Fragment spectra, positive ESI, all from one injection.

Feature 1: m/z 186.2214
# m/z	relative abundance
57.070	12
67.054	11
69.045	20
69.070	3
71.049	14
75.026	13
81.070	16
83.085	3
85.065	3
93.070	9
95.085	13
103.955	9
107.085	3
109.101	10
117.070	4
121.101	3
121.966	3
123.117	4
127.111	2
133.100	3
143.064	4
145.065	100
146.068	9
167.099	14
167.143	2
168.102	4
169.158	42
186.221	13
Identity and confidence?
Ion formula probably C12H28N+. Much of the strong signal is not assigned to this ion. Elutes at 10.0 min.

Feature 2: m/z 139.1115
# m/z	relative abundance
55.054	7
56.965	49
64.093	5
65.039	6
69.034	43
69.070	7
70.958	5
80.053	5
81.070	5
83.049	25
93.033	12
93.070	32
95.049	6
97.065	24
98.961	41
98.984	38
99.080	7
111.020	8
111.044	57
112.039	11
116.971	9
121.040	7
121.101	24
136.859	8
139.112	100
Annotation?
Composition C9H15O+; not identified further. Elutes at 10.0 min.

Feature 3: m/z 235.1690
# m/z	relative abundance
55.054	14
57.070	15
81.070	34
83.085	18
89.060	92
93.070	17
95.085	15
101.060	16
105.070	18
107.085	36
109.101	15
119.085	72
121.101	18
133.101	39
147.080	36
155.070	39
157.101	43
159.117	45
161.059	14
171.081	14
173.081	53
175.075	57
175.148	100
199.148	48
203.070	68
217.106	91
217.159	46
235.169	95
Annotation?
Likely formula C15H22O2 ([M+H]+, ion C15H23O2+). (p = 0.89). Elutes at 10.0 min.
Fragment ions: 235.169: C15H23O2+ (precursor) | 217.159: C15H21O+ loss of H2O | 199.148: C15H19+ loss of 2 H2O | 175.148: C13H19+ loss of C2H4O2 | 159.117: C12H15+ loss of C3H8O2 | 157.101: C12H13+ loss of C3H10O2 | 147.080: C10H11O+ loss of C5H12O | 133.101: C10H13+ loss of C5H10O2 | 121.101: C9H13+ loss of C6H10O2 | 119.085: C9H11+ loss of C6H12O2 | 109.101: C8H13+ loss of C7H10O2 | 107.085: C8H11+ loss of C7H12O2 | 105.070: C8H9+ loss of C7H14O2 | 101.060: C5H9O2+ loss of C10H14 | 95.085: C7H11+ loss of C8H12O2 | 93.070: C7H9+ loss of C8H14O2 | 83.085: C6H11+ loss of C9H12O2 | 81.070: C6H9+ loss of C9H14O2 | 57.070: C4H9+ loss of C11H14O2 | 55.054: C4H7+ loss of C11H16O2

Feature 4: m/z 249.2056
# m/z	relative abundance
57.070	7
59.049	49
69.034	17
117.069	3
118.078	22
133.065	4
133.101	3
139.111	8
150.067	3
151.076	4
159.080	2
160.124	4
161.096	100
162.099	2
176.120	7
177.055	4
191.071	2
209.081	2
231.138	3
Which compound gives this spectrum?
By mass alone: 59.049 C3H7O+, 57.070 C4H9+. Formula: undetermined. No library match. Elutes at 10.0 min.

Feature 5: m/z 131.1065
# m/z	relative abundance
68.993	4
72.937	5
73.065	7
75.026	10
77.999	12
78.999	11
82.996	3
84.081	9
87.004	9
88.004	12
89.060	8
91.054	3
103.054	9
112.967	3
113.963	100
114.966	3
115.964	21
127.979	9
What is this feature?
Composition C7H15O2+; not identified further. This ion alone may not settle the call. Much of the strong signal is not assigned to this ion. Elutes at 10.1 min.

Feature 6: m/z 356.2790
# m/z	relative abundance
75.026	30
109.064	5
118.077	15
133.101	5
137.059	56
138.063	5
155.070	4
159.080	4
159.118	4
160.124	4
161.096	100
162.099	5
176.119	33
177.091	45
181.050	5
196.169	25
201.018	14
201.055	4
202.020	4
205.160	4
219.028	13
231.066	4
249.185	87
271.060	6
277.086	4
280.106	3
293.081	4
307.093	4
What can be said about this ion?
Ion formula probably C20H38NO4+. (p = 0.78). Elutes at 10.1 min.
Fragment ions: 196.169: C12H22NO+ loss of C8H16O3 | 177.091: C11H13O2+ loss of C9H25NO2 | 176.119: C12H16O+• | 161.096: C11H13O+ loss of C9H25NO3 | 159.118: C12H15+ loss of C8H23NO4 | 159.080: C11H11O+ loss of C9H27NO3 | 137.059: C8H9O2+ | 133.101: C10H13+ | 118.077: C9H10+• | 109.064: C7H9O+

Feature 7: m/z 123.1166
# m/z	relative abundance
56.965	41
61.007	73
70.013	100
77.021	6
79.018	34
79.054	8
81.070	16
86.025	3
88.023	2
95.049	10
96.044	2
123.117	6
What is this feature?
Ion formula probably C9H15+. A better scan would help confirm this. Much of the strong signal is not assigned to this ion. Elutes at 10.1 min.

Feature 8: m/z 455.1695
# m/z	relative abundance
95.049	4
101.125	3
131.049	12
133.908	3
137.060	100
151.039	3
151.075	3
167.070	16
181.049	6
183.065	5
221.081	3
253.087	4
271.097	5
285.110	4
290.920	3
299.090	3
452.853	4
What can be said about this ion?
Ion formula probably C25H27O8+. This ion alone may not settle the call. (p = 0.75). Elutes at 10.1 min.
Fragment ions: 183.065: C9H11O4+ | 181.049: C9H9O4+ | 167.070: C9H11O3+ | 137.060: C8H9O2+ | 131.049: C9H7O+ | 95.049: C6H7O+

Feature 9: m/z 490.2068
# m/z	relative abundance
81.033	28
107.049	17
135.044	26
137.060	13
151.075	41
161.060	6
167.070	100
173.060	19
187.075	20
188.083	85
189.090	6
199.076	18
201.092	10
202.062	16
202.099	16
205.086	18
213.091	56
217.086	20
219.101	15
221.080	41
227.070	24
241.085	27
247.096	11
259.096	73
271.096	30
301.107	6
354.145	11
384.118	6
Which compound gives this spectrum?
Reads as calcium adduct ion (CaC16H39N4O8Cl+). (p = 0.55). Elutes at 10.1 min.

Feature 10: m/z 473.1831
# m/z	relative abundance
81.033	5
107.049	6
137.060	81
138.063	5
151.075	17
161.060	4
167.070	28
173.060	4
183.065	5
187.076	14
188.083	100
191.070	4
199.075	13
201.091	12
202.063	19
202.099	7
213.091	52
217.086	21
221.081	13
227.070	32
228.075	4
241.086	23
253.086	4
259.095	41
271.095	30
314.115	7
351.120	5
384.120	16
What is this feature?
By mass alone: 167.070 C9H11O3+, 151.075 C9H11O2+, 137.060 C8H9O2+, 107.049 C7H7O+. Formula: undetermined. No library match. Elutes at 10.1 min.

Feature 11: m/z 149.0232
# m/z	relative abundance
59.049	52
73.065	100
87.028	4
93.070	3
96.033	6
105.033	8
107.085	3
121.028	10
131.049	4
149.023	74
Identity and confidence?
Composition C8H5O3+; not identified further. May be an in-source fragment. Much of the strong signal is not assigned to this ion. Elutes at 10.1 min.

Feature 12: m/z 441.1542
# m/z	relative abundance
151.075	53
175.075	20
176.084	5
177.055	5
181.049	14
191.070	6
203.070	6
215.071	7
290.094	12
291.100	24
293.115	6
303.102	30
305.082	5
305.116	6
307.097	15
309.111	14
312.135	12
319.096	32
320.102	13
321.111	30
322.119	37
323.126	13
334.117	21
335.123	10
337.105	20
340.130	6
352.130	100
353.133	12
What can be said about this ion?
Likely formula C24H24O8 ([M+H]+, ion C24H25O8+). A better scan would help confirm this. (p = 0.87). Elutes at 10.1 min.
Fragment ions: 352.130: C21H20O5+• | 323.126: C20H19O4+ loss of C4H6O4 | 322.119: C20H18O4+• | 319.096: C20H15O4+ loss of C4H10O4 | 312.135: C19H20O4+• | 309.111: C19H17O4+ loss of C5H8O4 | 307.097: C19H15O4+ loss of C5H10O4 | 305.116: C20H17O3+ loss of C4H8O5 | 303.102: C20H15O3+ loss of C4H10O5 | 291.100: C19H15O3+ loss of C5H10O5 | 290.094: C19H14O3+• | 215.071: C13H11O3+ | 203.070: C12H11O3+ | 191.070: C11H11O3+ | 181.049: C9H9O4+ | 177.055: C10H9O3+ | 175.075: C11H11O2+ | 151.075: C9H11O2+

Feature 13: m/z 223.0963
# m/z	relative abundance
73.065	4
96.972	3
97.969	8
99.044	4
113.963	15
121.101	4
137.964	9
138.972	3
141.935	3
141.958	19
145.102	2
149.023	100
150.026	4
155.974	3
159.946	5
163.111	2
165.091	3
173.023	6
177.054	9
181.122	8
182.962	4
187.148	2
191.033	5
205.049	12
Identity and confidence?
[M+H]+ of C12H14O4; best candidate, uncertain: Diethyl phthalate, CCOC(=O)c1ccccc1C(=O)OCC. Likely class: Benzene and substituted derivatives. (p = 0.61). Elutes at 10.2 min.
Ranked candidates for C12H14O4 [M+H]+: 0.61 Diethyl phthalate, CCOC(=O)c1ccccc1C(=O)OCC | 0.39 other
Fragment ions: 177.054: C10H9O3+ loss of C2H6O | 149.023: C8H5O3+ loss of C4H10O | 73.065: C4H9O+ loss of C8H6O3

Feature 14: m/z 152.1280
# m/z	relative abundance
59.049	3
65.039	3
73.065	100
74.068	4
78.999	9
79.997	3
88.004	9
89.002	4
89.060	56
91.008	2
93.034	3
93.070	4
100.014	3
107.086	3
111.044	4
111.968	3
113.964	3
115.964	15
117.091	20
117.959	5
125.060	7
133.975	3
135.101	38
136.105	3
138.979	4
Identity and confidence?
[M+NH4]+ of C6H14O3; best candidate, uncertain: 2-(2-Ethoxyethoxy)ethanol, CCOCCOCCO. Likely class: Organooxygen compounds. (p = 0.67). Elutes at 10.2 min.
Ranked candidates for C6H14O3 [M+NH4]+: 0.67 2-(2-Ethoxyethoxy)ethanol, CCOCCOCCO | 0.33 other
Fragment ions: 135.101: C6H15O3+ loss of NH3 | 117.091: C6H13O2+ loss of H2O + NH3 | 89.060: C4H9O2+ loss of C2H9NO | 73.065: C4H9O+ loss of C2H9NO2

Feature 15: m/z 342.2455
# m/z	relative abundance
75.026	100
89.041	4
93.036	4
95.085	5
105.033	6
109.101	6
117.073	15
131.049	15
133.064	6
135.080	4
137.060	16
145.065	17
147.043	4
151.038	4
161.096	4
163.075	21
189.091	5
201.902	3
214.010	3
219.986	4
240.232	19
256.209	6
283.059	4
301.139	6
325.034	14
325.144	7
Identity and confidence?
Ion formula probably C19H36NO2S+. This ion alone may not settle the call. (p = 0.59). Elutes at 10.2 min.
Fragment ions: 256.209: C15H30NS+ loss of C4H6O2 | 240.232: C15H30NO+ loss of C4H6OS | 163.075: C10H11O2+ loss of C9H25NS | 161.096: C11H13O+ loss of C8H23NOS | 145.065: C10H9O+ loss of C9H27NOS | 137.060: C8H9O2+ | 133.064: C9H9O+ | 131.049: C9H7O+ | 117.073: C6H13S+ | 109.101: C8H13+ | 105.033: C7H5O+ | 95.085: C7H11+ | 75.026: C3H7S+

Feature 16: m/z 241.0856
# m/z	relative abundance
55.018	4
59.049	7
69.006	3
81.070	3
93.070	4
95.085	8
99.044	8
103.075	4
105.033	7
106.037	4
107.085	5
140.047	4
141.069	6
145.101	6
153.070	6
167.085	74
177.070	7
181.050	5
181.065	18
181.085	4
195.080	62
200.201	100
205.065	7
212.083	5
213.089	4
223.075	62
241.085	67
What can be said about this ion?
Likely formula C15H12O3 ([M+H]+, ion C15H13O3+). (p = 0.74). Elutes at 10.2 min.
Fragment ions: 241.085: C15H13O3+ (precursor) | 223.075: C15H11O2+ loss of H2O | 205.065: C15H9O+ loss of 2 H2O | 195.080: C14H11O+ loss of CH2O2 | 181.065: C13H9O+ loss of C2H4O2 | 177.070: C14H9+ loss of CH2O2 + H2O | 167.085: C13H11+ loss of C2H2O3 | 153.070: C12H9+ loss of C3H4O3 | 141.069: C11H9+ loss of C4H4O3 | 105.033: C7H5O+ loss of C8H8O2 | 99.044: C5H7O2+ loss of C10H6O | 93.070: C7H9+ loss of C8H4O3 | 59.049: C3H7O+ loss of C12H6O2 | 55.018: C3H3O+ loss of C12H10O2

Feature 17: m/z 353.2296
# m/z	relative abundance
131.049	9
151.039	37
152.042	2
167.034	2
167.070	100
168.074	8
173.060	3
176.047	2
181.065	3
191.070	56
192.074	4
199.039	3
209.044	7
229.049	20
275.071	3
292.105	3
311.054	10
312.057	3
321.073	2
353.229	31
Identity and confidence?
Ion formula probably C18H34NaO5+. This ion alone may not settle the call. Elutes at 10.2 min.

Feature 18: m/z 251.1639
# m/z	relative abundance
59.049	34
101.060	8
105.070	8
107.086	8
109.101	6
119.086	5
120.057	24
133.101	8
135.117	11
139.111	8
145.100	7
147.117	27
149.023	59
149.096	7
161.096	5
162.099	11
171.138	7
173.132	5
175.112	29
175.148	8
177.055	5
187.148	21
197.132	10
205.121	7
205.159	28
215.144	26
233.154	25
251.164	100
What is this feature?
Likely formula C15H22O3 ([M+H]+, ion C15H23O3+). (p = 0.84). Elutes at 10.2 min.
Fragment ions: 251.164: C15H23O3+ (precursor) | 233.154: C15H21O2+ loss of H2O | 215.144: C15H19O+ loss of 2 H2O | 205.159: C14H21O+ loss of CH2O2 | 205.121: C13H17O2+ loss of C2H6O | 197.132: C15H17+ loss of 3 H2O | 187.148: C14H19+ loss of CH2O2 + H2O | 175.148: C13H19+ loss of C2H4O3 | 175.112: C12H15O+ loss of C3H8O2 | 173.132: C13H17+ loss of C2H6O3 | 171.138: C10H19O2+ loss of C5H4O | 161.096: C11H13O+ loss of C4H10O2 | 149.096: C10H13O+ loss of C5H10O2 | 147.117: C11H15+ loss of C4H8O3 | 145.100: C11H13+ loss of C4H10O3 | 139.111: C9H15O+ loss of C6H8O2 | 135.117: C10H15+ loss of C5H8O3 | 133.101: C10H13+ loss of C5H10O3 | 120.057: C8H8O+• | 119.086: C9H11+ loss of C6H12O3 | 109.101: C8H13+ loss of C7H10O3 | 107.086: C8H11+ loss of C7H12O3 | 105.070: C8H9+ loss of C7H14O3 | 101.060: C5H9O2+ loss of C10H14O | 59.049: C3H7O+ loss of C12H16O2

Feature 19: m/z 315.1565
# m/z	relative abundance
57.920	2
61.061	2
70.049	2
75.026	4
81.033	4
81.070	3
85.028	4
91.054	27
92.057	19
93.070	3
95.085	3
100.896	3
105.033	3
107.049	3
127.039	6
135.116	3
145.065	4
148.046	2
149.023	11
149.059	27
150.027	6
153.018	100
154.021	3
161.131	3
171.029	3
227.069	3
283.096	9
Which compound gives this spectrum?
Ion formula probably C17H24NaO4+. (p = 0.81). Elutes at 10.2 min.
Fragment ions: 153.018: C7H5O4+ loss of C10H19Na | 149.059: C9H9O2+ loss of C8H15NaO2 | 149.023: C8H5O3+ loss of C9H19NaO | 145.065: C10H9O+ loss of C7H15NaO3 | 127.039: C6H7O3+ loss of C11H17NaO | 91.054: C7H7+ | 85.028: C4H5O2+

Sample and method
Listed for the study as a whole: Aspergillaceae sp., Meruliaceae sp.
Instrument: Q Exactive Plus
Sample: extract: 50/50 methanol/water; material: unwetted wood shavings
Project: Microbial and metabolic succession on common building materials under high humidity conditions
